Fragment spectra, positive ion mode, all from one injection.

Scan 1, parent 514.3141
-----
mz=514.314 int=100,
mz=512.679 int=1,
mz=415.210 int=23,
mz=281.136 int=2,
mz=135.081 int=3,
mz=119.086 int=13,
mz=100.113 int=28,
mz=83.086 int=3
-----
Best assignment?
Tentative formulas, best first: C30H44NO6+ 0.64. Assuming C30H44NO6+: peaks explained: 415.210 C24H31O6+, 135.081 C9H11O+, 119.086 C9H11+, 100.113 C6H14N+, 83.086 C6H11+. Observed at 0.5 min.

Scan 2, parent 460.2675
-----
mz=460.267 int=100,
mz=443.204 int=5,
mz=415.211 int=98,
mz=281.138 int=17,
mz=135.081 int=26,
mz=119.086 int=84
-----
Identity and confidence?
Best ion formula, uncertain: C26H38NO6+. Observed at 0.7 min.
Peak assignments: 119.086 = C9H11+; 135.081 = C9H11O+; 281.138 = C15H21O5+; 415.211 = C24H31O6+; 460.267 = C26H38NO6+ (precursor)

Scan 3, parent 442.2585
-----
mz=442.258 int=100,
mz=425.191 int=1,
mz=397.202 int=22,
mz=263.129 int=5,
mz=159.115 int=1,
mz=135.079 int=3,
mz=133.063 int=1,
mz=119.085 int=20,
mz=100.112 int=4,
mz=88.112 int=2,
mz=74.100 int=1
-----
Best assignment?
Best ion formula, uncertain: C26H36NO5+. Observed at 0.9 min.
Peak assignments: 88.112 = C5H14N+; 100.112 = C6H14N+; 119.085 = C9H11+; 263.129 = C15H19O4+; 397.202 = C24H29O5+; 442.258 = C26H36NO5+ (precursor)

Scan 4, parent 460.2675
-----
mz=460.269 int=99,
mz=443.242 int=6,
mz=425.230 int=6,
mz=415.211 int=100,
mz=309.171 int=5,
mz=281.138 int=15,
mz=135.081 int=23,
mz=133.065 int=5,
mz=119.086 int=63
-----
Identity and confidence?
Best ion formula, uncertain: C26H38NO6+. Observed at 0.9 min.
Peak assignments: 119.086 = C9H11+; 133.065 = C9H9O+; 135.081 = C9H11O+; 281.138 = C15H21O5+; 309.171 = C17H25O5+; 415.211 = C24H31O6+; 425.230 = C26H33O5+; 443.242 = C26H35O6+; 460.269 = C26H38NO6+ (precursor)

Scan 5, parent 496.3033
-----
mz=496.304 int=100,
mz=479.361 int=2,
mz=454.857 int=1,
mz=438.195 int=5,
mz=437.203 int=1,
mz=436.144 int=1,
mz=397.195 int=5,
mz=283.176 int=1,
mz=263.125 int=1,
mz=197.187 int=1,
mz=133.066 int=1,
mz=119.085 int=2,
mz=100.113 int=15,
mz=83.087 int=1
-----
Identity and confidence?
By mass alone: 119.085 C9H11+, 100.113 C6H14N+. Observed at 0.9 min.

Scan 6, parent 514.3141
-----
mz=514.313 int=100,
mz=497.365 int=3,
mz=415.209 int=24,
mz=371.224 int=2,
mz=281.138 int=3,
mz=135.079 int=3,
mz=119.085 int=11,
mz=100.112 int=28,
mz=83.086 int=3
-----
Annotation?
Tentative formulas, best first: C30H44NO6+ 0.64. Assuming C30H44NO6+: main product ions: 415.209 C24H31O6+, 281.138 C15H21O5+, 135.079 C9H11O+, 119.085 C9H11+, 100.112 C6H14N+, 83.086 C6H11+. Observed at 0.9 min.

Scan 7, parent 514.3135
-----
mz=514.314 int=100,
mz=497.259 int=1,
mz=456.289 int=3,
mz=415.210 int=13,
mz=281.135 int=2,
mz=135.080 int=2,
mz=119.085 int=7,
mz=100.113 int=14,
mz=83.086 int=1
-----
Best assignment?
By mass alone: 119.085 C9H11+, 100.113 C6H14N+, 83.086 C6H11+. Observed at 1.1 min.

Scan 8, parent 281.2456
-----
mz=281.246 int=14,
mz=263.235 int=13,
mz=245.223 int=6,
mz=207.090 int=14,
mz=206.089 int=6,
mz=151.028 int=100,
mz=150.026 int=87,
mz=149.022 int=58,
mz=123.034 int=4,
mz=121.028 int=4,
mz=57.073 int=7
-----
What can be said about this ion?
The ion is C18H33O2+. This scan alone may not settle the call. Much of the strong signal is not assigned to this ion. Observed at 1.1 min.

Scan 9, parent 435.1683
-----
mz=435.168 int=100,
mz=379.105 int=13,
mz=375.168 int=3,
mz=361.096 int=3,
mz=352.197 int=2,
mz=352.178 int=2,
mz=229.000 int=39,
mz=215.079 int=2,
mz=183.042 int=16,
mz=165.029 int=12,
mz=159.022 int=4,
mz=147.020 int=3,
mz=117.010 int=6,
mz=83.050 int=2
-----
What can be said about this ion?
Best ion formula, uncertain: C19H33O7P2+. This scan alone may not settle the call. Observed at 1.7 min.

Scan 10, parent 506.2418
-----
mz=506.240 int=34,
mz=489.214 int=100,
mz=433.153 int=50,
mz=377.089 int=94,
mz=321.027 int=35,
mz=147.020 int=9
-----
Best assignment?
C23H42NO7P2+; most likely C23H38O7P2 as [M+NH4]+. No structure assigned. Observed at 2.2 min.
Structure candidates for C23H38O7P2 [M+NH4]+, most likely first: CC(C)(C)c1cc(C(C)(C)C)c(OP2OCC3(CO2)COP(=O)(O)OC3)c(C(C)(C)C)c1 (in silico) 18%; something else 82%
Peak assignments: 147.020 = C5H8O3P+; 321.027 = C11H15O7P2+; 377.089 = C15H23O7P2+; 433.153 = C19H31O7P2+; 489.214 = C23H39O7P2+; 506.240 = C23H42NO7P2+ (precursor)

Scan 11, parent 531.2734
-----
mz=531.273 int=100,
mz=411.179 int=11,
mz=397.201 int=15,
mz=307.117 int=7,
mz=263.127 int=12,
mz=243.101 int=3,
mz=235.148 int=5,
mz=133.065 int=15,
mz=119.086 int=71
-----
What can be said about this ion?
Best ion formula, uncertain: C33H39O6+. This ion alone may not settle the call. Observed at 2.6 min.
Peak assignments: 119.086 = C9H11+; 133.065 = C9H9O+; 235.148 = C18H19+; 243.101 = C15H15O3+; 263.127 = C15H19O4+; 307.117 = C16H19O6+; 397.201 = C24H29O5+; 411.179 = C24H27O6+; 531.273 = C33H39O6+ (precursor)

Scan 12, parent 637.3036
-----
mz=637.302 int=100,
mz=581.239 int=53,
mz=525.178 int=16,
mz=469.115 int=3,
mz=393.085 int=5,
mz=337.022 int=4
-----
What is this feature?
Best ion formula, uncertain: C33H51O8P2+. This ion alone may not settle the call. Observed at 2.7 min.
Peak assignments: 393.085 = C15H23O8P2+; 469.115 = C21H27O8P2+; 525.178 = C25H35O8P2+; 581.239 = C29H43O8P2+; 637.302 = C33H51O8P2+ (precursor)

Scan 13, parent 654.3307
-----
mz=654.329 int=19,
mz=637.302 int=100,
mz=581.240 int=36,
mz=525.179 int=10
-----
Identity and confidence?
[M+NH4]+ of C33H50O8P2; best candidate, uncertain: CC(C)(C)c1ccc(OP2(=O)OCC3(CO2)COP(=O)(Oc2ccc(C(C)(C)C)cc2C(C)(C)C)OC3)c(C(C)(C)C)c1. Observed at 2.7 min.
Structure candidates for C33H50O8P2 [M+NH4]+, most likely first: CC(C)(C)c1ccc(OP2(=O)OCC3(CO2)COP(=O)(Oc2ccc(C(C)(C)C)cc2C(C)(C)C)OC3)c(C(C)(C)C)c1 63%; something else 37%
Peak assignments: 525.179 = C25H35O8P2+; 581.240 = C29H43O8P2+; 637.302 = C33H51O8P2+; 654.329 = C33H54NO8P2+ (precursor)

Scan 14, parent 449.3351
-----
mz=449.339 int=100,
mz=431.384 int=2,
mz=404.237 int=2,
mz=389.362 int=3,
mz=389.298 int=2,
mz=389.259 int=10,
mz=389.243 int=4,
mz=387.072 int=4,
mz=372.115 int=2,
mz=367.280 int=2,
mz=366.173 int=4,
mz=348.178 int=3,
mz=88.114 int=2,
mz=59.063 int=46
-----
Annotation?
The ion is C26H45N2O4+. This ion alone may not settle the call. Observed at 3.0 min.

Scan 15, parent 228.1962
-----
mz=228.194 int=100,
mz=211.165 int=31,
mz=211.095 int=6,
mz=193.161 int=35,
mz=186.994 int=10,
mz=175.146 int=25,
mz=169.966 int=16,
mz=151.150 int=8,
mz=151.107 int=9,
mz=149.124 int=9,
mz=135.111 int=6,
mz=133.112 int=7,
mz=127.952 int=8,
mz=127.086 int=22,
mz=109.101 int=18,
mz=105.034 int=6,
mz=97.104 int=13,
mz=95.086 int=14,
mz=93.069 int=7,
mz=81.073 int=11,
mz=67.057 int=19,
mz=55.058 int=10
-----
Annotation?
By mass alone: 109.101 C8H13+, 95.086 C7H11+. Observed at 3.0 min.

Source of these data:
Organism or sample type: Rattus norvegicus
Study design: Plasma metabolomics of rats selected for high or low response to training (HRT, LRT) or high or low intrinsic running capacity (HCR, LCR). Aged rats were trained or left untrained, and young, mature and old animals were compared.
Run details: time: 126 week of age; sex: Male; material: plasma; treatment: untrained control; method: RP LC-QTOF; strain: low capacity runner (LCR)
Title: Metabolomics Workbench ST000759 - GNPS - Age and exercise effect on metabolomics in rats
